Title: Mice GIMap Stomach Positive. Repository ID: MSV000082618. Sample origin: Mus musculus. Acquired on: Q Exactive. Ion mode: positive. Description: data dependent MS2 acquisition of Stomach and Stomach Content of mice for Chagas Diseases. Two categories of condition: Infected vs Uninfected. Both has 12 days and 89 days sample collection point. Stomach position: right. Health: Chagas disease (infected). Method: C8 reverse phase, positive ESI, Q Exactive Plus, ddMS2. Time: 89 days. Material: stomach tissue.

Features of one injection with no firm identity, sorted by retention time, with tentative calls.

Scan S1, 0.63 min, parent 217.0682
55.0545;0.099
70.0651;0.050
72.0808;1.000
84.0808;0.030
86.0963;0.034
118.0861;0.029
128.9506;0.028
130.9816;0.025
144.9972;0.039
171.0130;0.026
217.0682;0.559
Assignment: Ion formula probably C7H14NaO6+. This ion alone may not settle the call. Much of the strong signal is not assigned to this ion.

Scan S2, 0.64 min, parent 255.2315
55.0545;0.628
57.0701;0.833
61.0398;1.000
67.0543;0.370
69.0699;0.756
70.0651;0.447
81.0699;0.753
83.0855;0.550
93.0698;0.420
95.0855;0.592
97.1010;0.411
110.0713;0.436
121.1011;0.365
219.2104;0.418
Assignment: Neutral losses: 2 H2O to 219.2104. Small ions: 97.1010 C7H13+, 95.0855 C7H11+, 83.0855 C6H11+, 81.0699 C6H9+, 69.0699 C5H9+, 67.0543 C5H7+, 57.0701 C4H9+, 55.0545 C4H7+.

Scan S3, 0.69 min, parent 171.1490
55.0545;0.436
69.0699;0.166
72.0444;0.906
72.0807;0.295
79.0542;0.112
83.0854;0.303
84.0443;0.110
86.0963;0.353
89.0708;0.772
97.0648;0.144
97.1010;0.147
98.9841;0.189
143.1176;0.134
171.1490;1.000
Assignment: C9H19N2O+; most likely C9H18N2O as [M+H]+. No structure assigned.
Assigned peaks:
  171.1490 = C9H19N2O+ precursor
  143.1176 = C7H15N2O+ loss of C2H4
  97.1010 = C7H13+ loss of C2H6N2O
  97.0648 = C6H9O+ loss of C3H10N2
  89.0708 = C3H9N2O+ loss of C6H10
  86.0963 = C5H12N+ loss of C4H7NO
  84.0443 = C4H6NO+ loss of C5H13N
  83.0854 = C6H11+ loss of C3H8N2O
  79.0542 = C6H7+ loss of C3H12N2O
  72.0807 = C4H10N+ loss of C5H9NO
  72.0444 = C3H6NO+ loss of C6H13N
  69.0699 = C5H9+ loss of C4H10N2O
  55.0545 = C4H7+ loss of C5H12N2O
Ranked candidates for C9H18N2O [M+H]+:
  3-Cyclohexyl-1,1-dimethylurea, CN(C)C(=O)NC1CCCCC1: 0.35
  something else: 0.65

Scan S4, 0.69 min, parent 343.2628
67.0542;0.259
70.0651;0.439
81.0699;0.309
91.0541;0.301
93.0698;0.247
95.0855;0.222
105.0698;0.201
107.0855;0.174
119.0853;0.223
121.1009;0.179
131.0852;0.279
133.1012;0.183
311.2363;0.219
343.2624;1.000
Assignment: Neutral losses: CH4O to 311.2363. Small ions: 133.1012 C10H13+, 131.0852 C10H11+, 121.1009 C9H13+, 119.0853 C9H11+, 107.0855 C8H11+, 105.0698 C8H9+, 95.0855 C7H11+, 93.0698 C7H9+, 91.0541 C7H7+, 81.0699 C6H9+, 70.0651 C4H8N+, 67.0542 C5H7+.

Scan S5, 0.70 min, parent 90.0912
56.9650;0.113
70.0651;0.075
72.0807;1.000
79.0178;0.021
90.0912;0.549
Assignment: [M+H]+ of C4H11NO; a weak lead is Dimethylethanolamine, CN(C)CCO or something close to it.
Assigned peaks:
  90.0912 = C4H12NO+ precursor
  72.0807 = C4H10N+ loss of H2O
Ranked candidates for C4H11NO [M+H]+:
  Dimethylethanolamine, CN(C)CCO: 0.49
  something else: 0.51

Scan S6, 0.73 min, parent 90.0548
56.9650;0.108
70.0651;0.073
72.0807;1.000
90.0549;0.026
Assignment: The ion is C3H8NO2+. Possibly formed in the source. Much of the strong signal is not assigned to this ion.

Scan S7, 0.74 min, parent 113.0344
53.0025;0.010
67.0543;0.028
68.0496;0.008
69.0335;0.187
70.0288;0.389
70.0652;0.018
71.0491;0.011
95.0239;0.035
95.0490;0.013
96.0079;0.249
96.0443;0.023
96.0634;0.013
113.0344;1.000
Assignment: [M+H]+ of C4H4N2O2; a weak lead is Uracil, O=c1cc[nH]c(=O)[nH]1 or something close to it.
Assigned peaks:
  113.0344 = C4H5N2O2+ precursor
  96.0079 = C4H2NO2+ loss of NH3
  95.0239 = C4H3N2O+ loss of H2O
  70.0288 = C3H4NO+ loss of HNCO
Ranked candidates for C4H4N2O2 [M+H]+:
  Uracil, O=c1cc[nH]c(=O)[nH]1: 0.40
  something else: 0.60

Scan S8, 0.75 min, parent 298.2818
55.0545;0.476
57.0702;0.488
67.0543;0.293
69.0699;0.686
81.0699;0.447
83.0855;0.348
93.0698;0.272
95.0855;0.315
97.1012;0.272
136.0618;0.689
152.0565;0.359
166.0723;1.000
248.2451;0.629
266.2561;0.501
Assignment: Neutral losses: CH4O to 266.2561. Small ions: 97.1012 C7H13+, 95.0855 C7H11+, 93.0698 C7H9+, 83.0855 C6H11+, 81.0699 C6H9+, 69.0699 C5H9+, 67.0543 C5H7+, 57.0702 C4H9+, 55.0545 C4H7+.
